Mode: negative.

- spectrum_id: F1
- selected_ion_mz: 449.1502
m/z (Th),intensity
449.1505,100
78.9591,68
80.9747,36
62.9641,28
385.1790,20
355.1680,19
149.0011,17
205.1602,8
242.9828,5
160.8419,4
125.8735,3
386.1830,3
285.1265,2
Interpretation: C19H31O8P2-; most likely C19H32O8P2 as [M-H]-. No structure assigned. Collision energy 27.5.
Annotated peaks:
- 78.9591 O3P-
- 80.9747 H2O3P-
- 149.0011 C4H6O4P-
- 205.1602 C14H21O-
- 242.9828 C5H9O7P2-
- 355.1680 C18H28O5P- loss of CH3O3P
- 449.1505 precursor

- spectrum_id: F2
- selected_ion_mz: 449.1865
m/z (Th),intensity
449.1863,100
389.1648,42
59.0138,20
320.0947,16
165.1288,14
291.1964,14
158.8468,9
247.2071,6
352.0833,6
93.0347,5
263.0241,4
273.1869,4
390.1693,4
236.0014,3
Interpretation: Losses from the precursor: C2H4O2 to 389.1648. By mass alone: 165.1288 C11H17O-, 93.0347 C6H5O-, 59.0138 C2H3O2-. Collision energy 27.5.

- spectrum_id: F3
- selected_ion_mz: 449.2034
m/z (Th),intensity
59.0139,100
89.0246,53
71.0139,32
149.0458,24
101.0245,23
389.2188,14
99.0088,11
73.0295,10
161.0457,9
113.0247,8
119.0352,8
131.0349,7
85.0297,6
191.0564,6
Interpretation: C20H33O11-; most likely C20H34O11 as [M-H]-. No structure assigned. Collision energy 27.5.
Annotated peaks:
- 59.0139 C2H3O2-
- 71.0139 C3H3O2-
- 73.0295 C3H5O2-
- 85.0297 C4H5O2-
- 89.0246 C3H5O3-
- 99.0088 C4H3O3-
- 101.0245 C4H5O3-
- 113.0247 C5H5O3-
- 119.0352 C4H7O4-
- 131.0349 C5H7O4-
- 149.0458 C5H9O5-
- 161.0457 C6H9O5-
- 191.0564 C7H11O6-

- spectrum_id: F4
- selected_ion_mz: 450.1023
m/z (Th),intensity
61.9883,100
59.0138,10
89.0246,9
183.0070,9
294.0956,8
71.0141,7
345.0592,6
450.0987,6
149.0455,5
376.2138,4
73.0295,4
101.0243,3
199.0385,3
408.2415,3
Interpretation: By mass alone: 89.0246 C3H5O3-, 71.0141 C3H3O2-, 59.0138 C2H3O2-. Collision energy 27.5.

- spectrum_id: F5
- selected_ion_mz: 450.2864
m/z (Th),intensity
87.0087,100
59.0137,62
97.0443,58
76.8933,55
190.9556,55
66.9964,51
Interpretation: Tentative composition C25H40NO6-. Much of the strong signal is not assigned to this ion. Collision energy 27.5.

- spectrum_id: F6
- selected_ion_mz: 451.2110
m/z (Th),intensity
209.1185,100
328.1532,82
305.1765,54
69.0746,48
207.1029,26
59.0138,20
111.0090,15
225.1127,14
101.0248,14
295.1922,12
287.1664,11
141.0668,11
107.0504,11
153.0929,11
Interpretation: By mass alone: 153.0929 C9H13O2-, 141.0668 C6H9N2O2-, 111.0090 C5H3O3-, 107.0504 C7H7O-, 101.0248 C4H5O3-, 59.0138 C2H3O2-. Collision energy 27.5.

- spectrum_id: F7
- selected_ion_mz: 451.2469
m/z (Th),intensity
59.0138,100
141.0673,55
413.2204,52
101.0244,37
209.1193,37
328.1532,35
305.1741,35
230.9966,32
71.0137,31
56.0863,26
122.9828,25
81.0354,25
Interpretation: By mass alone: 141.0673 C6H9N2O2-, 101.0244 C4H5O3-, 71.0137 C3H3O2-, 59.0138 C2H3O2-. Collision energy 27.5.

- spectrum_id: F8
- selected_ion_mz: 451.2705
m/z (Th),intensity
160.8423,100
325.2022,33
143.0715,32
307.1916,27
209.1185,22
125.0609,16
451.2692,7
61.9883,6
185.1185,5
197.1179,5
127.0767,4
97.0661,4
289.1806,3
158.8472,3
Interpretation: By mass alone: 143.0715 C7H11O3-, 125.0609 C7H9O2-. Collision energy 27.5.

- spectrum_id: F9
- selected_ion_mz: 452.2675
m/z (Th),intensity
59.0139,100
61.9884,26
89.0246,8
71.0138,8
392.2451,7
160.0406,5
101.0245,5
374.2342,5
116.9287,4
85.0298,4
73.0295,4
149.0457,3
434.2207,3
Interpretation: By mass alone: 89.0246 C3H5O3-, 71.0138 C3H3O2-, 59.0139 C2H3O2-. Collision energy 27.5.

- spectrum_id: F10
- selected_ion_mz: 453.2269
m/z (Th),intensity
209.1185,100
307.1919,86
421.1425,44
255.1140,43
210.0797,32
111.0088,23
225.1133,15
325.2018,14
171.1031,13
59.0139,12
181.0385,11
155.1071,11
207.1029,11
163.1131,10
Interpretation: By mass alone: 171.1031 C9H15O3-, 163.1131 C11H15O-, 111.0088 C5H3O3-, 59.0139 C2H3O2-. Collision energy 27.5.

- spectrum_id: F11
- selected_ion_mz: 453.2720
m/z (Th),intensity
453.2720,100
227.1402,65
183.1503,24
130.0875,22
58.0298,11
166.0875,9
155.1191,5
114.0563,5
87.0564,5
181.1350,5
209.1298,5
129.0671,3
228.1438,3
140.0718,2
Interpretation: Tentative formulas, best first: C22H37N4O6- 0.29. By mass alone: 155.1191 C8H15N2O-, 130.0875 C6H12NO2-, 114.0563 C5H8NO2-, 87.0564 C3H7N2O-, 58.0298 C2H4NO-. Collision energy 27.5.

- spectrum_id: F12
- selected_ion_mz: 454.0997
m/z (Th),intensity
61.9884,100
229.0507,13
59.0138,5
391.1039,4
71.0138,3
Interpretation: Tentative formulas, best first: C19H20NO12- 0.72; C20H24NO7S2- 0.11. If C19H20NO12-: peaks explained: 229.0507 C13H9O4-, 59.0138 C2H3O2-. Collision energy 27.5.

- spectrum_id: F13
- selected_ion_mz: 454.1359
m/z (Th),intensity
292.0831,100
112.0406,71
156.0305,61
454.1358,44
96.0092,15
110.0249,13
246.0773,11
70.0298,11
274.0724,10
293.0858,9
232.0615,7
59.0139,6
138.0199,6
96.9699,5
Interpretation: Losses from the precursor: C6H10O5 to 292.0831, C6H12O6 to 274.0724. By mass alone: 156.0305 C6H6NO4-, 112.0406 C5H6NO2-, 110.0249 C5H4NO2-, 96.0092 C4H2NO2-, 70.0298 C3H4NO-, 59.0139 C2H3O2-. Collision energy 27.5.

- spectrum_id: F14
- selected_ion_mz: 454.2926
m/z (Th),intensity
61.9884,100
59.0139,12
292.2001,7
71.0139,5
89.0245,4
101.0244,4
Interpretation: Tentative formulas, best first: C23H40N3O6- 0.46. By mass alone: 71.0139 C3H3O2-, 59.0139 C2H3O2-. Collision energy 27.5.

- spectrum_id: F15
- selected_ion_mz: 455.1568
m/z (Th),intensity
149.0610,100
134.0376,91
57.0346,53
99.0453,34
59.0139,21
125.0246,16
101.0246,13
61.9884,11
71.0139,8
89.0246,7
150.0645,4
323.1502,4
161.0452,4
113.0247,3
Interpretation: Tentative formulas, best first: C22H23N4O7- 0.47. By mass alone: 125.0246 C6H5O3-, 101.0246 C4H5O3-, 99.0453 C5H7O2-, 89.0246 C3H5O3-, 71.0139 C3H3O2-, 59.0139 C2H3O2-, 57.0346 C3H5O-. Collision energy 27.5.

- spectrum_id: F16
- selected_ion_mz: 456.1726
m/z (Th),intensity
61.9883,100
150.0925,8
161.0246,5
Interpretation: Tentative formulas, best first: C17H30NO13- 0.88; C18H34NO8S2- 0.10. If C17H30NO13-: assigned ions: 161.0246 C9H5O3-, 150.0925 C9H12NO-. Collision energy 27.5.

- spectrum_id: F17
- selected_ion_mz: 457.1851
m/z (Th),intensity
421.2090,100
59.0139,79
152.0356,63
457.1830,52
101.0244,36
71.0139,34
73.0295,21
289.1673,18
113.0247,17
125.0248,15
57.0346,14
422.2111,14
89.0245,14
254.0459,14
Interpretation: Losses from the precursor: HCl to 421.2090. By mass alone: 125.0248 C6H5O3-, 113.0247 C5H5O3-, 101.0244 C4H5O3-, 89.0245 C3H5O3-, 73.0295 C3H5O2-, 71.0139 C3H3O2-, 59.0139 C2H3O2-, 57.0346 C3H5O-. Often a marker: 113.0247 (hexuronic acid or hexose fragment); isomers are possible. Collision energy 27.5.

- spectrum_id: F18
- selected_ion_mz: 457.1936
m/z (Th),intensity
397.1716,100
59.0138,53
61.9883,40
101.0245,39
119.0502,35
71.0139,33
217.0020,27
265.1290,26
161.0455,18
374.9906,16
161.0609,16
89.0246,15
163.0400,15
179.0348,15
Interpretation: Tentative formulas, best first: C19H29N4O9- 0.27. By mass alone: 101.0245 C4H5O3-, 89.0246 C3H5O3-, 71.0139 C3H3O2-, 59.0138 C2H3O2-. Often a marker: 89.0246 (lactate); isomers are possible. Collision energy 27.5.

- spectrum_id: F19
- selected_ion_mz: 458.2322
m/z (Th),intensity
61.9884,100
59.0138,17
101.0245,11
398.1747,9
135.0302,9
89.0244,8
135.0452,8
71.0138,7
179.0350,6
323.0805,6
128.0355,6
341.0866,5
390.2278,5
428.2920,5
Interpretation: Tentative formulas, best first: C21H36N3O6S- 0.16. By mass alone: 128.0355 C5H6NO3-, 101.0245 C4H5O3-, 89.0244 C3H5O3-, 71.0138 C3H3O2-, 59.0138 C2H3O2-. Collision energy 27.5.

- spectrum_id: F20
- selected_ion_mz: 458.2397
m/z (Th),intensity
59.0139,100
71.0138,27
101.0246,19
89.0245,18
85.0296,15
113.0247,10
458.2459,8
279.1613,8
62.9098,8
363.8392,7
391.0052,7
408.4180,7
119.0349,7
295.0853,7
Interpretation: Tentative formulas, best first: C22H36NO9- 0.84. Top candidate: [M-H]- of C22H37NO9. If C22H36NO9-: fragment formulas: 279.1613 C16H23O4-, 119.0349 C4H7O4-, 113.0247 C5H5O3-, 101.0246 C4H5O3-, 89.0245 C3H5O3-, 85.0296 C4H5O2-, 71.0138 C3H3O2-, 59.0139 C2H3O2-. Collision energy 27.5.

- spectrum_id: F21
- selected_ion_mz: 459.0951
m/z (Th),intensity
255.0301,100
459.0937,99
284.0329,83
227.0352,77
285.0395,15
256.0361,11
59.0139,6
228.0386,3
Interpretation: C22H19O11-; most likely C22H20O11 as [M-H]-. No structure assigned. Likely class: Flavonoids. Collision energy 27.5.
Annotated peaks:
- 59.0139 C2H3O2-
- 227.0352 C13H7O4-
- 284.0329 C15H8O6-•
- 285.0395 C15H9O6- loss of C7H10O5
- 459.0937 precursor
Possible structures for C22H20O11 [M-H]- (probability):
- 5'-O-Acetyljuglanin, CC(=O)OCC1OC(Oc2c(-c3ccc(O)cc3)oc3cc(O)cc(O)c3c2=O)C(O)C1O (0.10)
- none of these (0.90)

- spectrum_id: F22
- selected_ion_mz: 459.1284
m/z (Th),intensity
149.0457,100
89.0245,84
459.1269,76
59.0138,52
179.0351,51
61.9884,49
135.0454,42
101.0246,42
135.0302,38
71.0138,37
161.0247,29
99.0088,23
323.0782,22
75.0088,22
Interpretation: Tentative formulas, best first: C23H23O10- 0.80; C17H24N4O9P- 0.18. If C23H23O10-: fragments: 323.0782 C15H15O8-, 179.0351 C9H7O4-, 161.0247 C9H5O3-, 149.0457 C5H9O5-, 135.0454 C8H7O2-, 135.0302 C4H7O5-, 101.0246 C4H5O3-, 99.0088 C4H3O3-, 89.0245 C3H5O3-, 75.0088 C2H3O3-, 71.0138 C3H3O2-, 59.0138 C2H3O2-. Collision energy 27.5.

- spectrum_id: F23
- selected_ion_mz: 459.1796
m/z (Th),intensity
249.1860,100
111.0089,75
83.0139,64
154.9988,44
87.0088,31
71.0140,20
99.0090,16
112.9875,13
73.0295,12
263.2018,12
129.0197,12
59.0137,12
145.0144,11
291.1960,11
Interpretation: Tentative formulas, best first: C20H31N2O8S- 0.53. Top candidate: [M-H]- of C20H32N2O8S. If C20H31N2O8S-: fragments: 291.1960 C18H27O3-, 263.2018 C17H27O2-, 249.1860 C16H25O2-, 145.0144 C5H5O5-, 129.0197 C5H5O4-, 112.9875 C4HO4-, 111.0089 C5H3O3-, 99.0090 C4H3O3-, 87.0088 C3H3O3-, 83.0139 C4H3O2-, 73.0295 C3H5O2-, 71.0140 C3H3O2-, 59.0137 C2H3O2-. Collision energy 27.5.

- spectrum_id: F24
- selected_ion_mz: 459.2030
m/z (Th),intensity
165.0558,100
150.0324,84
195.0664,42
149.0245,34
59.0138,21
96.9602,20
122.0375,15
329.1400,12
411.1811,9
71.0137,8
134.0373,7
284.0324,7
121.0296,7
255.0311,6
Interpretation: Tentative composition C25H31O8-. Collision energy 27.5.
Annotated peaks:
- 59.0138 C2H3O2-
- 71.0137 C3H3O2-
- 121.0296 C7H5O2-
- 122.0375 C7H6O2-•
- 149.0245 C8H5O3-
- 150.0324 C8H6O3-•
- 165.0558 C9H9O3-
- 195.0664 C10H11O4-
- 329.1400 C19H21O5- loss of C6H10O3
- 411.1811 C24H27O6- loss of CH4O2

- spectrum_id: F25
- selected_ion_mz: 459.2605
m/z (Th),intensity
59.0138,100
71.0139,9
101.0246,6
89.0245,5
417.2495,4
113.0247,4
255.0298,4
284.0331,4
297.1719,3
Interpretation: C23H39O9-; most likely C23H40O9 as [M-H]-. No structure assigned. Collision energy 27.5.
Annotated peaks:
- 59.0138 C2H3O2-
- 71.0139 C3H3O2-
- 89.0245 C3H5O3-
- 101.0246 C4H5O3-
- 417.2495 C21H37O8- loss of C2H2O

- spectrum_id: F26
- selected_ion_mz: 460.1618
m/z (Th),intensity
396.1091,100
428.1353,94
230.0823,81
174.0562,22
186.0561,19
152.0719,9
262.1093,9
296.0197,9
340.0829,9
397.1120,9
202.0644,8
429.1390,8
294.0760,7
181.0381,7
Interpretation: Tentative formulas, best first: C23H26NO9- 0.81. Top candidate: [M-H]- of C23H27NO9. If C23H26NO9-: assigned ions: 428.1353 C22H22NO8-, 396.1091 C21H18NO7-, 340.0829 C18H14NO6-, 262.1093 C14H16NO4-, 230.0823 C13H12NO3-, 186.0561 C11H8NO2-, 174.0562 C10H8NO2-, 152.0719 C8H10NO2-. Losses from the precursor: CH4O to 428.1353. Collision energy 27.5.

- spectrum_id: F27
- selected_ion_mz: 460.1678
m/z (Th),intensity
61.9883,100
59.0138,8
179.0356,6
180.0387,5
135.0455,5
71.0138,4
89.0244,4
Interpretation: By mass alone: 59.0138 C2H3O2-. Collision energy 27.5.

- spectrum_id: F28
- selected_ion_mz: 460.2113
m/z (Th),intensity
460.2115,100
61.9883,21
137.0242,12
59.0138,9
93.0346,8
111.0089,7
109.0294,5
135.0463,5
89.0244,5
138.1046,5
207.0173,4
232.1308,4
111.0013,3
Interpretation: Tentative formulas, best first: C21H35NO8P- 0.46. By mass alone: 111.0089 C5H3O3-, 109.0294 C6H5O2-, 93.0346 C6H5O-, 89.0244 C3H5O3-, 59.0138 C2H3O2-. Often a marker: 93.0346 (phenolate), 89.0244 (lactate); isomers are possible. Collision energy 27.5.

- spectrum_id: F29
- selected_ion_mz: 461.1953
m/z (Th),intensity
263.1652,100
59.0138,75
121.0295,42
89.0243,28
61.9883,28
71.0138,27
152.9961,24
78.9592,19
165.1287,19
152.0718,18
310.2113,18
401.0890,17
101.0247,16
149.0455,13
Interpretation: By mass alone: 165.1287 C11H17O-, 152.0718 C8H10NO2-, 101.0247 C4H5O3-, 89.0243 C3H5O3-, 71.0138 C3H3O2-, 59.0138 C2H3O2-. Often a marker: 89.0243 (lactate); isomers are possible. Collision energy 27.5.

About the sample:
Organism listed for the study: Aconitum carmichaelii
Mass spectrometer: Q Exactive
Title: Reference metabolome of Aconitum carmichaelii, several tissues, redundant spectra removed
